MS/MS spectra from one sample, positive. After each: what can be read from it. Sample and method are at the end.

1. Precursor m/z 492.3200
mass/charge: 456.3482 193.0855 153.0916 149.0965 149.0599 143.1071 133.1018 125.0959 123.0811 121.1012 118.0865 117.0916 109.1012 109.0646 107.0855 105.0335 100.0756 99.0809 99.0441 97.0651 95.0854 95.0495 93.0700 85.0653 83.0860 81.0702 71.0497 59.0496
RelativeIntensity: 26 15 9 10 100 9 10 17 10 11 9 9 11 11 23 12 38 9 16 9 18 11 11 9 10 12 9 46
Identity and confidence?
Low-mass fragments fit 109.1012 C8H13+, 107.0855 C8H11+, 95.0854 C7H11+, 81.0702 C6H9+, 59.0496 C3H7O+. RT 3.7 min.

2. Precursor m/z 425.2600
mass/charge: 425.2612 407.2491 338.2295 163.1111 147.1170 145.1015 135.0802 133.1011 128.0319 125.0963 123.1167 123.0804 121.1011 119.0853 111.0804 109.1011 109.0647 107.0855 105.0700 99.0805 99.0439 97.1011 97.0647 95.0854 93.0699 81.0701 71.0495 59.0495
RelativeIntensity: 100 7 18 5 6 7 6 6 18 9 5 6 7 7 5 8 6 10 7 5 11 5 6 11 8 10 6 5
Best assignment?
Precursor loses H2O to 407.2491. Low-mass fragments fit 125.0963 C8H13O+, 109.1011 C8H13+, 107.0855 C8H11+, 95.0854 C7H11+, 81.0701 C6H9+. RT 4.0 min.

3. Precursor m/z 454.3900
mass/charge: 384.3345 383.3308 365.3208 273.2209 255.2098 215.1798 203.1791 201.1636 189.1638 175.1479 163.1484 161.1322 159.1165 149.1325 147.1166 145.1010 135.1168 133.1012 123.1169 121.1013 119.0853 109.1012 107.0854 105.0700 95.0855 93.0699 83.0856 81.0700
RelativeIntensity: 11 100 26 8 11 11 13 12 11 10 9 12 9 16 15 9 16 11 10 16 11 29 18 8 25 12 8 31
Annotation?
[M+NH4]+ of C27H48O4; probably 5beta-cholestane-3alpha,7alpha,12alpha,26-tetrol, CC(CO)CCCC(C)C1CCC2C3C(O)CC4CC(O)CCC4(C)C3CC(O)C12C or a near isomer. Class: Steroids and steroid derivatives. Confidence 0.84. RT 4.1 min.
Structure candidates for C27H48O4 [M+NH4]+, most likely first: Cholestane-3,7,12,25-tetrol, CC(CCCC(C)(C)O)C1CCC2C3C(O)CC4CC(O)CCC4(C)C3CC(O)C12C 0.11 | 5beta-cholestane-3alpha,7alpha,12alpha,26-tetrol, CC(CO)CCCC(C)C1CCC2C3C(O)CC4CC(O)CCC4(C)C3CC(O)C12C 0.08 | 5beta-cholestane-3alpha,7alpha,12alpha,24-tetrol, CC(C)C(O)CCC(C)C1CCC2C3C(O)CC4CC(O)CCC4(C)C3CC(O)C12C 0.05 | 5beta-Cholestane-3alpha,7alpha,12alpha,23-tetrol, CC(C)CC(O)CC(C)C1CCC2C3C(O)CC4CC(O)CCC4(C)C3CC(O)C12C 0.03 | none of these 0.73

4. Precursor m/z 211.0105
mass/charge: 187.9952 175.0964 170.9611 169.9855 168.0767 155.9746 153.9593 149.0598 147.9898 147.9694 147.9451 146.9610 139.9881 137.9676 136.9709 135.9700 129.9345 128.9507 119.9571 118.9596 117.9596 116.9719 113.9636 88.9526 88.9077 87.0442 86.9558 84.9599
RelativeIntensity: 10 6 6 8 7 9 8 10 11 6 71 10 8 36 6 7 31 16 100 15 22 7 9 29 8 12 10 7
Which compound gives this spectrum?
Likely inorganic or metal-containing ion. Confidence 0.80. RT 8.2 min.

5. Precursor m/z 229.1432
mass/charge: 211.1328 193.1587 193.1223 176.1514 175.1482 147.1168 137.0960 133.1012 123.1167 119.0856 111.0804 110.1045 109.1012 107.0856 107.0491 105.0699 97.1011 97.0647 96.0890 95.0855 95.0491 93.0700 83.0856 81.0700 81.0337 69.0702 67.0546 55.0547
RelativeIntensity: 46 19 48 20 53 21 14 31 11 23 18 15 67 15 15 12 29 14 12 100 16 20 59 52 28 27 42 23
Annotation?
Likely the lipid FA 12:2;O2 (C12H20O4, [M+H]+). Confidence 0.76. RT 3.3 min.

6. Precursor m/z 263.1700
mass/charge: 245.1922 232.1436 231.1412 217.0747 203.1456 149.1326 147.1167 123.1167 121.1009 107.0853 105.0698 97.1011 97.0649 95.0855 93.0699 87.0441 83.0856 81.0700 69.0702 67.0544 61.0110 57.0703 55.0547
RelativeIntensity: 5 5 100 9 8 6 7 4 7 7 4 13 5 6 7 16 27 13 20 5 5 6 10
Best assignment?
Low-mass fragments fit 57.0703 C4H9+, 55.0547 C4H7+. RT 3.4 min.

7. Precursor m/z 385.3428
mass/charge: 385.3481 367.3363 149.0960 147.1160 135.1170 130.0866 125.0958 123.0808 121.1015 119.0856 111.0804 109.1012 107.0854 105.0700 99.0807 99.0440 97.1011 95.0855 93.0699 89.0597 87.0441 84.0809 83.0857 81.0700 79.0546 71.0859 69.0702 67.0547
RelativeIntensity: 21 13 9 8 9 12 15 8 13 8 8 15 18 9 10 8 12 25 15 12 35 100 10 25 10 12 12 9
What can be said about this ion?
Tentative composition C22H45N2O3+. This scan alone may not settle the call. Confidence 0.52. RT 4.2 min.
Structure candidates for C22H44N2O3 [M+H]+, most likely first: Lys-C16:0, CCCCCCCCCCCCCCCC(=O)NC(CCCCN)C(=O)O 0.34 | none of these 0.66

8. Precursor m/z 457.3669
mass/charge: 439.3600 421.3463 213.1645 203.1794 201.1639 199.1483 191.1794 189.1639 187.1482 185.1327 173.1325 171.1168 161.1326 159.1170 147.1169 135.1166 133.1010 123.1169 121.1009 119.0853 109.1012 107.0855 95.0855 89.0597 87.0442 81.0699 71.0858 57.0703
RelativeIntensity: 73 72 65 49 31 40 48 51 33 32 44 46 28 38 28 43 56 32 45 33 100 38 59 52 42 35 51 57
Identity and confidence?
Ion C30H49O3+, likely [M+H]+ of C30H48O3; structure open. Confidence 0.86. RT 4.9 min.

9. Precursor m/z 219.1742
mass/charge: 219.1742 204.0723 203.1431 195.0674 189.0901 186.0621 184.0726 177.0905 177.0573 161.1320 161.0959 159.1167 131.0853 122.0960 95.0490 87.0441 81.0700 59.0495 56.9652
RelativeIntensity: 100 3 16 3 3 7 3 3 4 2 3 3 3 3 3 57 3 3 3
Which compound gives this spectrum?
Tentative composition C15H23O+. RT 2.9 min.

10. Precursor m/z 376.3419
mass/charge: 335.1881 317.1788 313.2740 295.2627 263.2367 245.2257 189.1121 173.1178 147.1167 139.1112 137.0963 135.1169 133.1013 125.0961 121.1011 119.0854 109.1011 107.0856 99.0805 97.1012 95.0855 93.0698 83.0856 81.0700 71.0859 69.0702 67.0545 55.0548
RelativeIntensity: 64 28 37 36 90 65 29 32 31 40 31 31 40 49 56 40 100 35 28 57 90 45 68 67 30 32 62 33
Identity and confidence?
Ion C21H46NO4+, likely [M+NH4]+ of C21H42O4; structure open. Class: Fatty Acyls. This scan alone may not settle the call. Confidence 0.87. RT 4.4 min.

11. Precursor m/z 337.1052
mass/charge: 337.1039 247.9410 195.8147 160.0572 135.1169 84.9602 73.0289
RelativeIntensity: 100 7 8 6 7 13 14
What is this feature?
Tentative composition C18H18NaO5+. This ion alone may not settle the call. RT 8.7 min.

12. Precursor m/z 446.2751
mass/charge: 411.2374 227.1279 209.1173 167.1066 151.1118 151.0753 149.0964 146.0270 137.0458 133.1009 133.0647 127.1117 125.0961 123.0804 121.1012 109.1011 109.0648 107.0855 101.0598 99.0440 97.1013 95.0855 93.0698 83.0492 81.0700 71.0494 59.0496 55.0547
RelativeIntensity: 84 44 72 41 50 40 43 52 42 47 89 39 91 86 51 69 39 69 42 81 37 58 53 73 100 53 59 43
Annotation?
Tentative composition C22H40NO8+. This ion alone may not settle the call. Confidence 0.63. RT 3.3 min.

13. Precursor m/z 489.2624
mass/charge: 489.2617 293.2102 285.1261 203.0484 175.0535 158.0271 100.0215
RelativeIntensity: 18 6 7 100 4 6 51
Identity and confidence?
Tentative composition C23H41N2O7S+. Confidence 0.69. RT 3.0 min.
Structure candidates for C23H40N2O7S [M+H]+, most likely first: CCCCCC(O)C(C=CC(=O)CCCCCCCC(=O)O)SCC(N)C(=O)NCC(=O)O (in silico) 0.20 | none of these 0.80

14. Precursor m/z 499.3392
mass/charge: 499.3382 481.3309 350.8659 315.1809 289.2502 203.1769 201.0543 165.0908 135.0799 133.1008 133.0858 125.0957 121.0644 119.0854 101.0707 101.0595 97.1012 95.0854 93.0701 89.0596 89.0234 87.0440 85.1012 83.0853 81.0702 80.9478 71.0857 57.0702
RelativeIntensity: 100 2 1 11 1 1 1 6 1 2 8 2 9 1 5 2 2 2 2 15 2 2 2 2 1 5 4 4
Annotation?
Tentative composition C29H48NaO5+. This scan alone may not settle the call. Confidence 0.73. RT 5.4 min.

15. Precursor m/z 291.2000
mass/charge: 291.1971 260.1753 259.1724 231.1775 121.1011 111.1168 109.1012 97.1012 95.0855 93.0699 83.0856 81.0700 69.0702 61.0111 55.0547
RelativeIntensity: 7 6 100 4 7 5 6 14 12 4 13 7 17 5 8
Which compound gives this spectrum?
Low-mass fragments fit 97.1012 C7H13+, 83.0856 C6H11+, 81.0700 C6H9+, 69.0702 C5H9+, 55.0547 C4H7+. RT 3.9 min.

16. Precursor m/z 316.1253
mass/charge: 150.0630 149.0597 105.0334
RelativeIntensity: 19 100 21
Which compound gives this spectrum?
Tentatively Diethylene glycol dibenzoate, O=C(OCCOCCOC(=O)c1ccccc1)c1ccccc1 (C18H18O5, [M+H]+). What was isolated is the M+1 isotope of that ion. Confidence 0.60. RT 4.1 min.

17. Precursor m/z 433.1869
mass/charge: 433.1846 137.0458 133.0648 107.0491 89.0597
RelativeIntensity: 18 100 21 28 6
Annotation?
Formula candidates: C24H25N4O4+, score 0.53. The first would be C24H24N4O4 as [M+H]+. Low-mass fragments fit 89.0597 C4H9O2+. RT 2.6 min.

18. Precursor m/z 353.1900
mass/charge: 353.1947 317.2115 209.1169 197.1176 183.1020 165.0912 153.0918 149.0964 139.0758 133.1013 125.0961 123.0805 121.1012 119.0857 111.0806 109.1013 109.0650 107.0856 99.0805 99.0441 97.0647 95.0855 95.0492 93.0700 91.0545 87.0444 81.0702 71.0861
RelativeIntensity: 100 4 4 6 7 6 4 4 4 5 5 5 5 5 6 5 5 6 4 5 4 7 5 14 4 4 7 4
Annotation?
Formula candidates: C14H29N2O8+, score 0.11. Low-mass fragments fit 111.0806 C7H11O+, 107.0856 C8H11+, 95.0855 C7H11+, 93.0700 C7H9+, 81.0702 C6H9+. RT 3.5 min.

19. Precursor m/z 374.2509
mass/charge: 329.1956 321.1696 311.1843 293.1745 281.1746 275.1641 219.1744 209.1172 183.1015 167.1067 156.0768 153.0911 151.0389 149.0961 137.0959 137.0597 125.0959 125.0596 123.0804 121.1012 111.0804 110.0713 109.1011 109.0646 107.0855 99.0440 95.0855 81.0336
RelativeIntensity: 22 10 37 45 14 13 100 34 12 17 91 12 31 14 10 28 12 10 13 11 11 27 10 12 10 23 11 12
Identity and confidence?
Tentative composition C23H36NOS+. Much of the strong signal is not assigned to this ion. RT 2.4 min.

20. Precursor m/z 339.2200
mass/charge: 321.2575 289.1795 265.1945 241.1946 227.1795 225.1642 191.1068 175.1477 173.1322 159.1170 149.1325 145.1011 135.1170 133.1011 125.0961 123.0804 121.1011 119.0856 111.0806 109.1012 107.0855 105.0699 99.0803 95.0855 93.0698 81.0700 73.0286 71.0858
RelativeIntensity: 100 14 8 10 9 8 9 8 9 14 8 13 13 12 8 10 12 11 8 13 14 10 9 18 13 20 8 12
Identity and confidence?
Low-mass fragments fit 159.1170 C12H15+, 107.0855 C8H11+, 95.0855 C7H11+, 93.0698 C7H9+, 81.0700 C6H9+. RT 4.0 min.

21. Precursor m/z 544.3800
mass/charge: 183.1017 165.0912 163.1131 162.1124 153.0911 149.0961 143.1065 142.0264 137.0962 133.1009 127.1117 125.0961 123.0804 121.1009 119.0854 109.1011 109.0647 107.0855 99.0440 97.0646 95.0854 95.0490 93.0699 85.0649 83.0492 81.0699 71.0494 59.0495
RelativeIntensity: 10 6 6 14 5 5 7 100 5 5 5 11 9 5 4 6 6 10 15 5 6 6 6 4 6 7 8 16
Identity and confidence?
Low-mass fragments fit 109.1011 C8H13+, 107.0855 C8H11+, 81.0699 C6H9+, 71.0494 C4H7O+, 59.0495 C3H7O+. RT 3.4 min.

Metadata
Source given for the study: environmental samples
Mass spectrometer: Q Exactive
Preparation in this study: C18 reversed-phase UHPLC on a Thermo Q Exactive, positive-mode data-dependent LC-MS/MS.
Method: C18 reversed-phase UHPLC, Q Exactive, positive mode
Project: EMP 500 Metabolomics
Accession: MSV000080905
